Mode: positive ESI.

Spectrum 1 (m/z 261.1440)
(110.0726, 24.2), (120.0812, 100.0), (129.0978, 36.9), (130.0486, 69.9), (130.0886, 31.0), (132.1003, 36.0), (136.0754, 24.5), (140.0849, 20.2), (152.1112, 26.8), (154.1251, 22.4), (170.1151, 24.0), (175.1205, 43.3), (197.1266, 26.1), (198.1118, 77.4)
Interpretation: Mass differences fit C5H7NO3 to 132.1003. Best ion formula, uncertain: C11H21N2O5+. A better scan would help confirm this. Retention 1.0 min.

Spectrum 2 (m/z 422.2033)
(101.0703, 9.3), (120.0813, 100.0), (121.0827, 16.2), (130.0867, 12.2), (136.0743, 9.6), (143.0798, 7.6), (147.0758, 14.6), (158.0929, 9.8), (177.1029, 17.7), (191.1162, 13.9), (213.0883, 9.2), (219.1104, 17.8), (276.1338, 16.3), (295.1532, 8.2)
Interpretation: Likely formula C19H27N5O6 ([M+H]+, ion C19H28N5O6+). Class: Polypeptides. A better scan would help confirm this. Confidence 0.91. Retention 1.3 min.

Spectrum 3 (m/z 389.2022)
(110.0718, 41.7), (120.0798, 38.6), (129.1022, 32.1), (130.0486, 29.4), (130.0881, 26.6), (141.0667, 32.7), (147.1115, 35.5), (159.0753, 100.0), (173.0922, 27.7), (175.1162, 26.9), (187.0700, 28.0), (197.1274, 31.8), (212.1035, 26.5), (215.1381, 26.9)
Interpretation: Likely formula C16H28N4O7 ([M+H]+, ion C16H29N4O7+). A better scan would help confirm this. Confidence 0.82. Retention 0.8 min.
Ranked candidates for C16H28N4O7 [M+H]+: Glu-Gln-Leu, CC(C)CC(NC(=O)C(CCC(N)=O)NC(=O)C(N)CCC(=O)O)C(=O)O 0.15; Gln-Glu-Ile, CCC(C)C(NC(=O)C(CCC(=O)O)NC(=O)C(N)CCC(N)=O)C(=O)O 0.05; Gln-Glu-Leu, CC(C)CC(NC(=O)C(CCC(=O)O)NC(=O)C(N)CCC(N)=O)C(=O)O 0.04; Glu-Gln-Ile, CCC(C)C(NC(=O)C(CCC(N)=O)NC(=O)C(N)CCC(=O)O)C(=O)O 0.03; not listed 0.73

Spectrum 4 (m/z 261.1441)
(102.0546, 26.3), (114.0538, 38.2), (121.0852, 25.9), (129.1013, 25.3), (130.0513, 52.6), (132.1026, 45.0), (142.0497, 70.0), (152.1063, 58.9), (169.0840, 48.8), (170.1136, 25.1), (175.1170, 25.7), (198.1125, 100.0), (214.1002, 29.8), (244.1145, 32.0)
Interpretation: Mass differences fit C5H7NO3 to 132.1026, C5H8O4 to 129.1013. Likely formula C11H20N2O5 ([M+H]+, ion C11H21N2O5+). Class: Carboxylic acids and derivatives. Confidence 0.78. Retention 1.2 min.
Ranked candidates for C11H20N2O5 [M+H]+: gamma-Glu-Ile, CCC(C)C(NC(=O)CCC(N)C(=O)O)C(=O)O 0.05; 2-[[(4S)-4-amino-4-carboxybutanoyl]amino]hexanoic acid, CCCCC(NC(=O)CCC(N)C(=O)O)C(=O)O 0.04; gamma-Glutamylleucine, CC(C)CC(NC(=O)CCC(N)C(=O)O)C(=O)O 0.03; not listed 0.88

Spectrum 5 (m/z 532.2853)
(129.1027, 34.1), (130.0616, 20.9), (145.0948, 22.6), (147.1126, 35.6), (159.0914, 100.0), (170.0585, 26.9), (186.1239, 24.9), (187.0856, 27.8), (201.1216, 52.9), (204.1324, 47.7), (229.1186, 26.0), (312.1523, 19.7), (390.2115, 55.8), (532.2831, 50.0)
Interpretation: Tentatively CC(N)C(=O)NC(C)C(=O)NC(Cc1c[nH]c2ccccc12)C(=O)NCC(=O)NC(CCCCN)C(=O)O or a related isomer (C25H37N7O6, [M+H]+). A better scan would help confirm this. Confidence 0.57. Retention 0.8 min.
Ranked candidates for C25H37N7O6 [M+H]+: CC(N)C(=O)NC(C)C(=O)NC(Cc1c[nH]c2ccccc12)C(=O)NCC(=O)NC(CCCCN)C(=O)O 0.57; not listed 0.43

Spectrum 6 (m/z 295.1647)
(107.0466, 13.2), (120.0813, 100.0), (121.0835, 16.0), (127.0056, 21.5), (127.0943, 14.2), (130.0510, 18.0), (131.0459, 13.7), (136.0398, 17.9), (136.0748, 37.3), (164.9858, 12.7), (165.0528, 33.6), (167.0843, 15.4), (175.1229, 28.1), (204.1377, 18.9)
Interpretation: Fragments with one fitting formula: 120.0813 C8H10N+. No confident formula. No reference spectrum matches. Retention 1.3 min.

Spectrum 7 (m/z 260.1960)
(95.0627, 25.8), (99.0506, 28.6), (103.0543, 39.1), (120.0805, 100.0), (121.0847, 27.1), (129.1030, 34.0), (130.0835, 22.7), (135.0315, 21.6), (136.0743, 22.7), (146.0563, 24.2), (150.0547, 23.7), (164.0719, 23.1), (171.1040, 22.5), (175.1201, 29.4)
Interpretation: Fragments with one fitting formula: 129.1030 C6H13N2O+. No confident formula. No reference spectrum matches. Retention 1.4 min.

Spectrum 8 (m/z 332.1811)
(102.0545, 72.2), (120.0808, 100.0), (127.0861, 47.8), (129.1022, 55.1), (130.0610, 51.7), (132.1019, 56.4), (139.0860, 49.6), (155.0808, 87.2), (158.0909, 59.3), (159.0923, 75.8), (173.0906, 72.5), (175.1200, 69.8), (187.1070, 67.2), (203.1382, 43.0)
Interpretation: Mass differences fit C5H7NO3 to 203.1382, C8H13NO5 to 129.1022. Best ion formula, uncertain: C14H26N3O6+. Confidence 0.52. Retention 1.0 min.

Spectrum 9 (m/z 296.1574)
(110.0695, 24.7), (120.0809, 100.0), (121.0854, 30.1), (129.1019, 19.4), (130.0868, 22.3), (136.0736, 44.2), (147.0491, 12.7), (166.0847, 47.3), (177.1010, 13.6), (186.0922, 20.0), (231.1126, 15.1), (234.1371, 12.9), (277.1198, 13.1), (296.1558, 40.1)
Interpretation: Fragments with one fitting formula: 130.0868 C6H12NO2+. No confident formula. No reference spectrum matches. Retention 1.1 min.

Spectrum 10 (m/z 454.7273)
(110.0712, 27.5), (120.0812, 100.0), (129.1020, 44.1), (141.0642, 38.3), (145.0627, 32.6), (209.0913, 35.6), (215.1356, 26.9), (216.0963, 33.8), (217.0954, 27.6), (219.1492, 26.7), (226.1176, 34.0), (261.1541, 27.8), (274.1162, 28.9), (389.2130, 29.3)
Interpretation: Fragments with one fitting formula: 120.0812 C8H10N+. No confident formula. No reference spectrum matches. Retention 1.4 min.

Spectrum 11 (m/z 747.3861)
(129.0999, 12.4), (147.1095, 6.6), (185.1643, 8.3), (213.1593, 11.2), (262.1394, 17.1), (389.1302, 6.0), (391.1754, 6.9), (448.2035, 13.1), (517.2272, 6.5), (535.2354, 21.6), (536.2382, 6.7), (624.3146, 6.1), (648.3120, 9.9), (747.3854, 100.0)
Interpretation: Likely formula C31H54N8O13 ([M+H]+, ion C31H55N8O13+). A better scan would help confirm this. Confidence 0.75. Retention 0.5 min.
Ranked candidates for C31H54N8O13 [M+H]+: CC(C)CC(NC(=O)C(N)C(C)C)C(=O)NC(CO)C(=O)NCC(=O)NC(CCC(=O)O)C(=O)NC(CC(=O)O)C(=O)NC(CCCCN)C(=O)O 0.28; CCC(C)C(NC(=O)C(N)C(C)C)C(=O)NC(CO)C(=O)NCC(=O)NC(CCC(=O)O)C(=O)NC(CC(=O)O)C(=O)NC(CCCCN)C(=O)O (in silico) 0.06; CC(C)CC(NC(=O)C(N)C(C)C)C(=O)NC(CO)C(=O)NC(C)C(=O)NC(CC(=O)O)C(=O)NC(CC(=O)O)C(=O)NC(CCCCN)C(=O)O 0.03; not listed 0.63

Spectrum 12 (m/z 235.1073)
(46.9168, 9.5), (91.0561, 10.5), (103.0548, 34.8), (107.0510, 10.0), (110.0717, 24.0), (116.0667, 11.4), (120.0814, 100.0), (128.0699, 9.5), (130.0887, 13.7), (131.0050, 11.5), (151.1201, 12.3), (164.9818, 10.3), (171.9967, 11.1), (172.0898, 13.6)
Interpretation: Likely formula C12H14N2O3 ([M+H]+, ion C12H15N2O3+). Class: Carboxylic acids and derivatives. Confidence 0.77. Retention 1.4 min.

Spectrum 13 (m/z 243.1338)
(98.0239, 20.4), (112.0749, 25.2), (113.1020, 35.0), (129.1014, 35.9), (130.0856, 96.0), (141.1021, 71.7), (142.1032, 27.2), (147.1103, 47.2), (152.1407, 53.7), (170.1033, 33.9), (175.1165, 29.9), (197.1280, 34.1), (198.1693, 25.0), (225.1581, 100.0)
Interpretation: Mass differences fit CH2O2 to 197.1280. Best ion formula, uncertain: C11H19N2O4+. Retention 0.6 min.

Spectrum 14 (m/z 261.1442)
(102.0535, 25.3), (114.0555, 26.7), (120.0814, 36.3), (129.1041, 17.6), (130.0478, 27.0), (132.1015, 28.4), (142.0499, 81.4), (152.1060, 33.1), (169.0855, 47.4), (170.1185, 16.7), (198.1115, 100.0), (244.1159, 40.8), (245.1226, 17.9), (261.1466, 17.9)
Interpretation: Mass differences fit C5H7NO3 to 132.1015. Peaks explained: 198.1115 C10H16NO3+, 169.0855 C9H13O3+, 152.1060 C9H14NO+, 142.0499 C6H8NO3+, 132.1015 C6H14NO2+, 120.0814 C8H10N+. [M+H]+ of C11H20N2O5; probably CC(C)CC(NC(CCC(N)=O)C(=O)O)C(=O)O or a near isomer. Class: Carboxylic acids and derivatives. Confidence 0.78. Retention 1.2 min.
Ranked candidates for C11H20N2O5 [M+H]+: CC(C)CC(NC(CCC(N)=O)C(=O)O)C(=O)O 0.78; gamma-Glutamylleucine, CC(C)CC(NC(=O)CCC(N)C(=O)O)C(=O)O 0.06; not listed 0.16

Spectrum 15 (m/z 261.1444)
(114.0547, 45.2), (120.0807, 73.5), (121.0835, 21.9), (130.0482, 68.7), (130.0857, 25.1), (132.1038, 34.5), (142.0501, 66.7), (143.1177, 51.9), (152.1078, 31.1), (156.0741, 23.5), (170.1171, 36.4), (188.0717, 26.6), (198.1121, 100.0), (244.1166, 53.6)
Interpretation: Mass differences fit NH3 to 244.1166. Likely formula C11H20N2O5 ([M+H]+, ion C11H21N2O5+). Confidence 0.73. Retention 1.1 min.
Ranked candidates for C11H20N2O5 [M+H]+: gamma-Glu-Ile, CCC(C)C(NC(=O)CCC(N)C(=O)O)C(=O)O 0.10; 2-[[(4S)-4-amino-4-carboxybutanoyl]amino]hexanoic acid, CCCCC(NC(=O)CCC(N)C(=O)O)C(=O)O 0.07; gamma-Glutamylleucine, CC(C)CC(NC(=O)CCC(N)C(=O)O)C(=O)O 0.04; not listed 0.79

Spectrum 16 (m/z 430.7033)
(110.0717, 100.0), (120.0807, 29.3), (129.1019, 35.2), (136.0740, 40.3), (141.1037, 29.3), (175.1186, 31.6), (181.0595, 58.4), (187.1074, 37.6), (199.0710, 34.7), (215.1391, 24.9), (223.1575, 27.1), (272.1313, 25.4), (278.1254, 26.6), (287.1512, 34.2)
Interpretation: Fragments with one fitting formula: 120.0807 C8H10N+. No confident formula. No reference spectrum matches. Retention 1.0 min.

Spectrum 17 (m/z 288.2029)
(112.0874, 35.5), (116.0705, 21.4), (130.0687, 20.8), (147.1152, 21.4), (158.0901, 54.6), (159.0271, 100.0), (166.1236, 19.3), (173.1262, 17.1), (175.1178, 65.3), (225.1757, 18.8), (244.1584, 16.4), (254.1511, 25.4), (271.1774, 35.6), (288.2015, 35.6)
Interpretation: Mass differences fit NH3 to 271.1774. No confident formula. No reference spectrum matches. Retention 0.4 min.

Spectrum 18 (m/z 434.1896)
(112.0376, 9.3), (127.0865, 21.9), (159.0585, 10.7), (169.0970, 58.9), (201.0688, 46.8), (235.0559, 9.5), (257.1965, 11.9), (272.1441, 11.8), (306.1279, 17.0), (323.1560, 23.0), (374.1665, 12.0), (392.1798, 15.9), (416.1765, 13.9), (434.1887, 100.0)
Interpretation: Mass differences fit C2H2O to 392.1798, C2H4O2 to 374.1665. Likely formula C17H31N5O4S2 ([M+H]+, ion C17H32N5O4S2+). A better scan would help confirm this. Confidence 0.81. Retention 0.4 min.

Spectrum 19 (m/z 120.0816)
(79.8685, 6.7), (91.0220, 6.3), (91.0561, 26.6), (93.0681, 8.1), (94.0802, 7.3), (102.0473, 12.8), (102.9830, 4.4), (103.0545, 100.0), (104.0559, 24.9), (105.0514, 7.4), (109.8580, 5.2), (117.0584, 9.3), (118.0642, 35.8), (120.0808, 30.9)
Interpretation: Mass differences fit NH3 to 103.0545. Best ion formula, uncertain: C8H10N+. A better scan would help confirm this. Confidence 0.86. Retention 0.5 min.

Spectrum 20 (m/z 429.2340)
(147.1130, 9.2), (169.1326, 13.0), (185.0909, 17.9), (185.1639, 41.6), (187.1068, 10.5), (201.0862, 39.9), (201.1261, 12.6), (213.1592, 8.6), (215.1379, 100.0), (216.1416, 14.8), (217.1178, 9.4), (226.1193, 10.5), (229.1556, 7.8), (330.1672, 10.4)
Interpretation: Best ion formula, uncertain: C19H33N4O7+. Confidence 0.52. Retention 1.4 min.

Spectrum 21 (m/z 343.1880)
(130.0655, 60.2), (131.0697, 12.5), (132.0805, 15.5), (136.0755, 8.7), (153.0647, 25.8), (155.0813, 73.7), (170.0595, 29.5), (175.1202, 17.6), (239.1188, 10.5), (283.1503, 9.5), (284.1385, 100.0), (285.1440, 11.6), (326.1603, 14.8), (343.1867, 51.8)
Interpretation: Mass differences fit NH3 to 326.1603. Main product ions: 326.1603 C17H20N5O2+, 284.1385 C16H18N3O2+, 170.0595 C11H8NO+, 155.0813 C7H11N2O2+, 132.0805 C9H10N+, 130.0655 C9H8N+. Tentatively NC(N)=NCCCC1NC(=O)C(Cc2c[nH]c3ccccc23)NC1=O or a related isomer (C17H22N6O2, [M+H]+). Confidence 0.52. Retention 0.9 min.
Ranked candidates for C17H22N6O2 [M+H]+: NC(N)=NCCCC1NC(=O)C(Cc2c[nH]c3ccccc23)NC1=O 0.52; not listed 0.48

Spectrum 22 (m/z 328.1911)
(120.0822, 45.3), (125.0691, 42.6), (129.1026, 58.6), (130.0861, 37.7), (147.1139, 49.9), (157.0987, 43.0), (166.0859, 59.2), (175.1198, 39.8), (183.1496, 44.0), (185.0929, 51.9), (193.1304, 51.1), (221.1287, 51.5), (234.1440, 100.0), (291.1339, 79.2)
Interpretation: Peaks explained: 166.0859 C9H12NO2+, 130.0861 C6H12NO2+. Best ion formula, uncertain: C20H26NO3+. Much of the strong signal is not assigned to this ion. Retention 0.7 min.

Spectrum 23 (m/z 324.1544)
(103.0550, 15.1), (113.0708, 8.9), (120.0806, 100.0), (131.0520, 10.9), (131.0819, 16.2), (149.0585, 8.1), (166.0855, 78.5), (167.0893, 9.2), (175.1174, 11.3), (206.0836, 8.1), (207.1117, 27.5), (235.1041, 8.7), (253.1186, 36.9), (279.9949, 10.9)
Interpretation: Fragment formulas: 166.0855 C9H12NO2+, 120.0806 C8H10N+. [M+H]+ of C15H21N3O5; probably Ala-Ser-Phe, CC(N)C(=O)NC(CO)C(=O)NC(Cc1ccccc1)C(=O)O or a near isomer. Confidence 0.74. Retention 1.2 min.
Ranked candidates for C15H21N3O5 [M+H]+: Ala-Ser-Phe, CC(N)C(=O)NC(CO)C(=O)NC(Cc1ccccc1)C(=O)O 0.74; not listed 0.26

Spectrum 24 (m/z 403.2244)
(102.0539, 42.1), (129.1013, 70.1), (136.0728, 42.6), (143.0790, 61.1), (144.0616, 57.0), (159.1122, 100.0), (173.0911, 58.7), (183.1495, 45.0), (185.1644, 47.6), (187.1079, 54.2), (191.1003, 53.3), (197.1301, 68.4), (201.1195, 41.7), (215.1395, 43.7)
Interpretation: Fragments with one fitting formula: 102.0539 C4H8NO2+. No confident formula. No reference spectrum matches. Retention 1.3 min.

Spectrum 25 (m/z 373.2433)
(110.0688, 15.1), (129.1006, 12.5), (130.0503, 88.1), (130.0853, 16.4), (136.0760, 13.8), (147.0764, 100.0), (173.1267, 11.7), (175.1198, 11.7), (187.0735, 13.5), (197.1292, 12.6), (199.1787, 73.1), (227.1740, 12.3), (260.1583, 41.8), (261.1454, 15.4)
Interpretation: Fragments with one fitting formula: 136.0760 C8H10NO+, 130.0503 C5H8NO3+. No confident formula. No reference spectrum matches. Retention 1.3 min.

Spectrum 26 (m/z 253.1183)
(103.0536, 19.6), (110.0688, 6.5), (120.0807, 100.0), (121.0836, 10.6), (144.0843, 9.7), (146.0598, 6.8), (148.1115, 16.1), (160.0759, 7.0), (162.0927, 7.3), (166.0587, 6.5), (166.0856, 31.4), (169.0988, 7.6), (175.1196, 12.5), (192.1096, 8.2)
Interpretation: Likely formula C12H16N2O4 ([M+H]+, ion C12H17N2O4+). Confidence 0.80. Retention 0.8 min.
Ranked candidates for C12H16N2O4 [M+H]+: Ser-phe, NC(CO)C(=O)NC(Cc1ccccc1)C(=O)O 0.05; H-Phe-Ser-OH, NC(Cc1ccccc1)C(=O)NC(CO)C(=O)O 0.05; not listed 0.90

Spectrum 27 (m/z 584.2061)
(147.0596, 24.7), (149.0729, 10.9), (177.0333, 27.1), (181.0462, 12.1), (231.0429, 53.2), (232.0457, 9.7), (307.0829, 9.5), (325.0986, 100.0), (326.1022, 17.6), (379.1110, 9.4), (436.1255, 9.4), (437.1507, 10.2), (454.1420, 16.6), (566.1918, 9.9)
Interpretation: Best ion formula, uncertain: C21H38N5O10S2+. Confidence 0.52. Retention 1.2 min.

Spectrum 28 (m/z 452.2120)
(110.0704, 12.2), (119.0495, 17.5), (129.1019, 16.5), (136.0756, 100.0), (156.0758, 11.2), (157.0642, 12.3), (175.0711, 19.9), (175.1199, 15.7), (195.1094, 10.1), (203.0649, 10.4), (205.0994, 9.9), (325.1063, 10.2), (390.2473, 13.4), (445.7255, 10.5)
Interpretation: No confident formula. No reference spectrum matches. Retention 1.0 min.

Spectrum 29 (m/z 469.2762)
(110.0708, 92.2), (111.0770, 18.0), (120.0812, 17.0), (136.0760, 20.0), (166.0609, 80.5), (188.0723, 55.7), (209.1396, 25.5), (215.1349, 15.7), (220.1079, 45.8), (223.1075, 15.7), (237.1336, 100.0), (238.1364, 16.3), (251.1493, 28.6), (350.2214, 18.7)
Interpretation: Assigned ions: 220.1079 C11H14N3O2+, 166.0609 C7H8N3O2+, 136.0760 C8H10NO+, 110.0708 C5H8N3+. Best ion formula, uncertain: C21H37N6O6+. Confidence 0.66. Retention 1.0 min.

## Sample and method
Sample origin: Mus musculus
MS platform: maXis
Study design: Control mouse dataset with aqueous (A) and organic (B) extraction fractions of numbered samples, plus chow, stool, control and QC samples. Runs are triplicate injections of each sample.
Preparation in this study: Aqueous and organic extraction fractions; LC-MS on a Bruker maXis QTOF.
This injection: extract: aqueous
Title: Mouse dataset
Accession: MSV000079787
